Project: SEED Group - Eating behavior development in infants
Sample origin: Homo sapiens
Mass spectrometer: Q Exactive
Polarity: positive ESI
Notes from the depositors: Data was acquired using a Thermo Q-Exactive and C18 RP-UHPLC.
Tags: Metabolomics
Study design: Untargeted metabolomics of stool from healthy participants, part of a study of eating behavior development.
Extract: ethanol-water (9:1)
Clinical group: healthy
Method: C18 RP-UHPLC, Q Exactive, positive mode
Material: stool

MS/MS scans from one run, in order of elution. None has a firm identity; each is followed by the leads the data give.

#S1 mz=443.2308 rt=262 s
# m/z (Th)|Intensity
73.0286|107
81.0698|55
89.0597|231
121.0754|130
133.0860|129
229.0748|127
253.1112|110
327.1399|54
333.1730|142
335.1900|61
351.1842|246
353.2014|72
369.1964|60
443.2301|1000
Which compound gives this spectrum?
By mass alone: 121.0754 C7H9N2+, 89.0597 C4H9O2+, 81.0698 C6H9+, 73.0286 C3H5O2+. Often a marker: 89.0597 (polyethylene glycol unit); isomers are possible. No confident formula. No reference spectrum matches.

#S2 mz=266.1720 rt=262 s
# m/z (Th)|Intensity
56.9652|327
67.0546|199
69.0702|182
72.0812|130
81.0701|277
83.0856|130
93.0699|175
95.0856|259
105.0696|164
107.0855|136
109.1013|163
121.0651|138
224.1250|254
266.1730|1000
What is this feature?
Neutral losses: C3H6 to 224.1250. By mass alone: 109.1013 C8H13+, 95.0856 C7H11+, 83.0856 C6H11+, 81.0701 C6H9+, 72.0812 C4H10N+, 69.0702 C5H9+, 67.0546 C5H7+. No confident formula. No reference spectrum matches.

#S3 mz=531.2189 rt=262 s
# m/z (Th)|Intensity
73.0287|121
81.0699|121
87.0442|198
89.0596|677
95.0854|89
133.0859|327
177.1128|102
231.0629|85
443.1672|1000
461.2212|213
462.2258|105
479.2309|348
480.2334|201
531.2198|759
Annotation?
By mass alone: 95.0854 C7H11+, 89.0596 C4H9O2+, 87.0442 C4H7O2+, 81.0699 C6H9+, 73.0287 C3H5O2+. Often a marker: 89.0596 (polyethylene glycol unit); isomers are possible. No confident formula. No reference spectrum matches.
